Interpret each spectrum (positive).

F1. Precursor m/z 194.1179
194.1177:100.00 C11H16NO2+ (precursor)
135.0441:63.96 C8H7O2+ (loss of C3H9N)
58.0656:19.65 C3H8N+ (loss of C8H8O2)
188.9249:11.98
170.9140:4.73
107.0494:1.59
149.0121:1.30
136.0470:1.10
170.9737:1.09
113.9630:0.72
59.0732:0.66
ID: [M]+ of C11H16NO2; a weak lead is (4-carboxyphenyl)methyl-trimethylazanium, C[N+](C)(C)Cc1ccc(C(=O)O)cc1 or something close to it. (p = 0.51). Observed at 0.0 min.
Possible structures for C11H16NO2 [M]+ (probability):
  (4-carboxyphenyl)methyl-trimethylazanium, C[N+](C)(C)Cc1ccc(C(=O)O)cc1: 0.39
  (3-carboxyphenyl)methyl-trimethylazanium, C[N+](C)(C)Cc1cccc(C(=O)O)c1: 0.03
  none of these: 0.58

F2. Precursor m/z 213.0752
110.0714:100.00 C5H8N3+ (loss of CH6KNO2)
70.0655:72.21 C4H8N+ (loss of C2H6KN3O2)
84.0809:58.83 C5H10N+ (loss of CH4KN3O2)
86.0965:27.42 C5H12N+ (loss of CH2KN3O2)
196.0479:24.14 C6H11KN3O2+ (loss of NH3)
156.9750:22.51
72.0811:20.83 C4H10N+ (loss of C2H4KN3O2)
182.9902:19.61
84.0446:18.61 C4H6NO+ (loss of C2H8KN3O)
156.0769:15.91 C6H10N3O2+ (loss of H4KN)
116.0705:15.56 C5H10NO2+ (loss of CH4KN3)
174.9857:14.99
120.0808:14.77
129.1020:11.52 C6H13N2O+ (loss of HKN2O)
201.0011:10.91
213.0756:10.71 C6H14KN4O2+ (precursor)
175.1192:10.51
195.1492:8.93
170.0532:6.96
83.0605:6.70 C4H7N2+ (loss of C2H7KN2O2)
130.0864:6.70
195.0893:6.27
194.9906:4.98
56.0498:4.87 C3H6N+ (loss of C3H8KN3O2)
195.1131:4.58
167.0929:4.21
122.0712:4.16 C6H8N3+ (loss of H6KNO2)
162.0431:4.00
136.0759:3.97
169.0592:3.72
147.1129:3.56
102.0549:3.55
178.0615:3.23
127.0477:3.08
198.9850:2.06
184.0960:2.03
ID: [M+K]+ of C6H14N4O2; a weak lead is Arginine, NC(N)=NCCCC(N)C(=O)O or something close to it. (p = 0.55). Observed at 0.2 min.
Possible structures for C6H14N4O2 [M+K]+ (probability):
  Arginine, NC(N)=NCCCC(N)C(=O)O: 0.32
  none of these: 0.68

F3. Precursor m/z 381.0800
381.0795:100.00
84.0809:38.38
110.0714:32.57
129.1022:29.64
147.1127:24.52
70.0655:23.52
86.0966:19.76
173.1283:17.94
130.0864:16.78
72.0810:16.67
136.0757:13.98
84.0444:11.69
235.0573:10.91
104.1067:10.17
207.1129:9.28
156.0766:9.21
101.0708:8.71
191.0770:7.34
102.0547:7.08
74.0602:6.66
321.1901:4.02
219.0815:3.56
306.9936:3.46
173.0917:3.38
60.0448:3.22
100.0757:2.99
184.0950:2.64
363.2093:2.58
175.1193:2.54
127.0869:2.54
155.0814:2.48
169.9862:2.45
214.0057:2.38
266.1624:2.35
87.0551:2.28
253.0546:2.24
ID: Low-mass fragments fit 173.0917 C7H13N2O3+, 156.0766 C6H10N3O2+, 155.0814 C7H11N2O2+, 147.1127 C6H15N2O2+, 136.0757 C8H10NO+, 130.0864 C6H12NO2+, 129.1022 C6H13N2O+, 127.0869 C6H11N2O+, 110.0714 C5H8N3+, 104.1067 C5H14NO+, 102.0547 C4H8NO2+, 101.0708 C4H9N2O+, 100.0757 C5H10NO+, 87.0551 C3H7N2O+, 86.0966 C5H12N+, 84.0809 C5H10N+, 84.0444 C4H6NO+, 74.0602 C3H8NO+, 72.0810 C4H10N+, 70.0655 C4H8N+, 60.0448 C2H6NO+. Tentative formulas, best first: C11H18N4O9P+, score 0.30; C14H17N6O3S2+, score 0.23. Observed at 0.3 min.

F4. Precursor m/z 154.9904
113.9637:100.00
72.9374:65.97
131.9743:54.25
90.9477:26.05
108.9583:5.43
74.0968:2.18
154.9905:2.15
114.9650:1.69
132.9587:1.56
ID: Likely inorganic or metal-containing ion. (p = 0.80). Observed at 0.1 min.

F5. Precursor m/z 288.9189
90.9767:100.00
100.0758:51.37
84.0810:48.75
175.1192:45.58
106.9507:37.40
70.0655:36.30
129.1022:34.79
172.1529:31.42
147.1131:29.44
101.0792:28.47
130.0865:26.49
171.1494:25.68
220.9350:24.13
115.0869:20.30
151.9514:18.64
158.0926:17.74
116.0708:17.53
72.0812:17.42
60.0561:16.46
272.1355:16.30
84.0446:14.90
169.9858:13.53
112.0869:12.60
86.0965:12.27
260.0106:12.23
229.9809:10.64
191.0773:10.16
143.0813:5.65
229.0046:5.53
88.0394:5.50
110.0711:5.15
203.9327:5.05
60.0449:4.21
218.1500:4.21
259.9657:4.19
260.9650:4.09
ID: Likely inorganic or metal-containing ion. This scan alone may not settle the call. (p = 0.78). Observed at 0.2 min.

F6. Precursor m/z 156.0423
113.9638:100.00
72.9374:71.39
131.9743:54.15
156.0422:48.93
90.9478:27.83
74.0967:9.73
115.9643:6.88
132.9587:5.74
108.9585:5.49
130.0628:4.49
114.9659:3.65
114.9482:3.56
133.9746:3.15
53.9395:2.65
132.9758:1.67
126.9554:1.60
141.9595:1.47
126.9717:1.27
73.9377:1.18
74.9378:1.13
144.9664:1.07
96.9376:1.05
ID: Likely inorganic or metal-containing ion. This scan alone may not settle the call. (p = 0.77). Observed at 0.1 min.

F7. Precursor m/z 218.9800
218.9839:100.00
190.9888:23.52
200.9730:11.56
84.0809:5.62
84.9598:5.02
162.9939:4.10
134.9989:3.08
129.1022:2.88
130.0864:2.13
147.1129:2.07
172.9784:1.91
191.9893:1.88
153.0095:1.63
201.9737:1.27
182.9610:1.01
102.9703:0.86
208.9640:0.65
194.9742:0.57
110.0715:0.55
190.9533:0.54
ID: Likely inorganic or metal-containing ion. This scan alone may not settle the call. (p = 0.78). Observed at 0.2 min.

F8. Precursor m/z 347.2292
147.1129:100.00 C6H15N2O2+
84.0809:69.48 C5H10N+
173.1286:69.38 C8H17N2O2+ (loss of C7H14N2O3)
129.1023:67.48 C6H13N2O+
130.0864:67.29 C6H12NO2+
347.2310:45.26 C15H31N4O5+ (precursor)
86.0965:26.10 C5H12N+
72.0811:23.45 C4H10N+
175.1193:16.85 C6H15N4O2+ (loss of C9H16O3)
173.0924:13.59 C7H13N2O3+ (loss of C8H18N2O2)
199.9908:13.29
70.0654:12.57 C4H8N+
201.1239:9.81 C9H17N2O3+ (loss of C6H14N2O2)
214.0066:9.61
102.0550:9.48 C4H8NO2+
248.1600:8.78 C10H22N3O4+ (loss of C5H9NO)
155.0818:8.38 C7H11N2O2+ (loss of C8H20N2O3)
128.1070:7.96 C7H14NO+
84.0446:7.75 C4H6NO+
158.0922:6.79 C6H12N3O2+ (loss of C9H19NO3)
201.0871:6.62 C8H13N2O4+ (loss of C7H18N2O)
147.0764:6.59 C5H11N2O3+
101.0711:6.01 C4H9N2O+
329.1835:5.89
116.0708:5.83 C5H10NO2+
234.1445:5.58 C9H20N3O4+ (loss of C6H11NO)
87.0554:5.22 C3H7N2O+
60.0448:5.01 C2H6NO+
104.1069:4.68 C5H14NO+
74.0604:4.56 C3H8NO+
101.1073:4.54 C5H13N2+
136.0622:4.02
232.0050:3.99
130.0501:3.96
129.0658:3.69
60.0561:3.68
ID: [M+H]+ of C15H30N4O5; a weak lead is serylisoleucyllysine, CCC(C)C(NC(=O)C(N)CO)C(=O)NC(CCCCN)C(=O)O or something close to it. (p = 0.52). Observed at 0.3 min.
Possible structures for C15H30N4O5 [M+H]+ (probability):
  isoleucylseryllysine, CCC(C)C(N)C(=O)NC(CO)C(=O)NC(CCCCN)C(=O)O: 0.13
  Leu-Ser-Lys, CC(C)CC(N)C(=O)NC(CO)C(=O)NC(CCCCN)C(=O)O: 0.09
  serylisoleucyllysine, CCC(C)C(NC(=O)C(N)CO)C(=O)NC(CCCCN)C(=O)O: 0.06
  serylleucyllysine, CC(C)CC(NC(=O)C(N)CO)C(=O)NC(CCCCN)C(=O)O: 0.05
  none of these: 0.67

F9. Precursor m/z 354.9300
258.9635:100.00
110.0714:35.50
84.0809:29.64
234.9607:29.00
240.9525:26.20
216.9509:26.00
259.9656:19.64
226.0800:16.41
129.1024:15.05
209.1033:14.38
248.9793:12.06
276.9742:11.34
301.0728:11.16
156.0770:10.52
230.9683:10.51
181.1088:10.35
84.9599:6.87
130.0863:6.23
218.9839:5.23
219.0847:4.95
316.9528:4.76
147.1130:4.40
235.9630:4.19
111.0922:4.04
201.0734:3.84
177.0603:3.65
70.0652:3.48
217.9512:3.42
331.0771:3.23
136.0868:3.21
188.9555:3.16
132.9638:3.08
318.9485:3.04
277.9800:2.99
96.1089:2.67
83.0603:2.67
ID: Likely metal adduct ion. (p = 0.52). Observed at 0.2 min.

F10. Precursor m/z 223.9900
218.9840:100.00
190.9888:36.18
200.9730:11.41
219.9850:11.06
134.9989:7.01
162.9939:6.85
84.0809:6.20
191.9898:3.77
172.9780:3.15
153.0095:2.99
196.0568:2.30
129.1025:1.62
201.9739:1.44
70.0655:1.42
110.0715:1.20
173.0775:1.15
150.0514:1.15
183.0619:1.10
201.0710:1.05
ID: Likely metal adduct ion. (p = 0.58). Observed at 0.2 min.

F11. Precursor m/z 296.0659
104.1070:100.00 C5H14NO+ choline
236.9926:25.68 C5H11KO6P+ (loss of C3H9N)
296.0658:22.08 C8H20KNO6P+ (precursor)
86.0965:16.38 C5H12N+
105.1103:2.25
ID: [M+K]+ of C8H20NO6P, probably Glycero-3-phosphocholine, C[N+](C)(C)CCOP(=O)([O-])OCC(O)CO. (p = 0.87). Observed at 0.3 min.
Possible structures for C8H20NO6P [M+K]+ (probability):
  Glycero-3-phosphocholine, C[N+](C)(C)CCOP(=O)([O-])OCC(O)CO: 0.87
  none of these: 0.13

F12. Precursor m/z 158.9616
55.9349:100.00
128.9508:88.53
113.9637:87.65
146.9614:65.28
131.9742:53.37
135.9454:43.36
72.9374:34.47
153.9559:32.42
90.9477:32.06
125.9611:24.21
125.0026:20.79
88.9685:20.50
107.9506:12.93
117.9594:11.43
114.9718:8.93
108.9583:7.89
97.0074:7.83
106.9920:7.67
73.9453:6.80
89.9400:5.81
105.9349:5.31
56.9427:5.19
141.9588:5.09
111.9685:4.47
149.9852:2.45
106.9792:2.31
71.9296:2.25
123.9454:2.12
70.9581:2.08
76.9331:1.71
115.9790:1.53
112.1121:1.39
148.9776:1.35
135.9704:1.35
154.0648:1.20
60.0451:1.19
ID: Likely inorganic or metal-containing ion. (p = 0.80). Observed at 0.1 min.

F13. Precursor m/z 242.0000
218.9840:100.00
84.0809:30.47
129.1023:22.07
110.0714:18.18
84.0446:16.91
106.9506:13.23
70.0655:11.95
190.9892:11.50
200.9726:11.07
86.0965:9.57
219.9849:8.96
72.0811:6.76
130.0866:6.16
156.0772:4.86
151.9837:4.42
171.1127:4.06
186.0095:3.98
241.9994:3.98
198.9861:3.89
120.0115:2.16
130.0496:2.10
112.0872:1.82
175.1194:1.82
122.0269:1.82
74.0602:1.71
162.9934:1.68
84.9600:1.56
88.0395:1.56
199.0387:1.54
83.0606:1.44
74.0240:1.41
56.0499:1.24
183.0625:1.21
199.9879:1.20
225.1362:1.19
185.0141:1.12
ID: Likely inorganic or metal-containing ion. This scan alone may not settle the call. (p = 0.78). Observed at 0.2 min.

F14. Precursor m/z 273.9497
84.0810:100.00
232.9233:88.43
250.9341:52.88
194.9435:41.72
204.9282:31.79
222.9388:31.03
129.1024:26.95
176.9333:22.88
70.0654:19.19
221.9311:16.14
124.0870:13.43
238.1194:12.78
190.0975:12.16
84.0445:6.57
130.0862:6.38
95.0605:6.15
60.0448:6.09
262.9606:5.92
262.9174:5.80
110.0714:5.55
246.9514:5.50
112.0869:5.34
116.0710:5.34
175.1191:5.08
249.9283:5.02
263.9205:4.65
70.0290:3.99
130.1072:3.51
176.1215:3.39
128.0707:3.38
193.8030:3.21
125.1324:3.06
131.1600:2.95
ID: Likely inorganic or metal-containing ion. This scan alone may not settle the call. (p = 0.78). Observed at 0.2 min.

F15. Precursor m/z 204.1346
85.0285:100.00 C4H5O2+ (loss of C4H13N3O)
84.0809:29.71 C5H10N+ (loss of C3H8N2O3)
129.1022:18.86 C6H13N2O+ (loss of C2H5NO2)
60.0812:14.28 C3H10N+ (loss of C5H8N2O3)
145.0496:13.20
130.0863:10.70 C6H12NO2+ (loss of C2H6N2O)
70.0654:8.73 C4H8N+ (loss of C4H10N2O3)
116.0706:6.71 C5H10NO2+ (loss of C3H8N2O)
147.1128:5.94 C6H15N2O2+ (loss of C2H3NO)
88.0870:5.66 C3H10N3+ (loss of C5H8O3)
144.1020:3.67
158.1289:3.53
187.1078:2.85
72.0810:2.62
84.0444:2.33
141.1024:2.17
186.1237:1.88
71.0606:1.76
86.0318:1.61
101.1074:1.56
169.0972:1.37
199.9898:1.26
172.1081:1.17
130.0498:1.04
112.1121:1.01
ID: [M+H]+ of C8H17N3O3; a weak lead is GK dipeptide, NCCCCC(NC(=O)CN)C(=O)O or something close to it. (p = 0.56). Observed at 0.2 min.
Possible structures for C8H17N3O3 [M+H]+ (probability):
  GK dipeptide, NCCCCC(NC(=O)CN)C(=O)O: 0.56
  none of these: 0.44

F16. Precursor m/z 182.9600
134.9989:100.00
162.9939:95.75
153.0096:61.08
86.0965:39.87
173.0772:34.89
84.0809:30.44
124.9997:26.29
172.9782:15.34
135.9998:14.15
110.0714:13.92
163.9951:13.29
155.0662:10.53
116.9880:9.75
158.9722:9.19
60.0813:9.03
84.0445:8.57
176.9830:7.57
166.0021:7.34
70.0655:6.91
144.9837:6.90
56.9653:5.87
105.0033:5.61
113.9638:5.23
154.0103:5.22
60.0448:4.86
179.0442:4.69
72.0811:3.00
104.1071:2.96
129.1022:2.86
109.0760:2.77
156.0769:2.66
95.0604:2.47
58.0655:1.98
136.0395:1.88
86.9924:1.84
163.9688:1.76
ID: No annotation. Observed at 0.2 min.

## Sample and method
Source: Mus musculus
MS platform: Q Exactive
Extract: methanol-water (1:1)
Material: caecum
Method: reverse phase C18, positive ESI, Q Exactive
Dataset: ABX 3D Mouse Plates 1-16
Keywords: 3DMouse
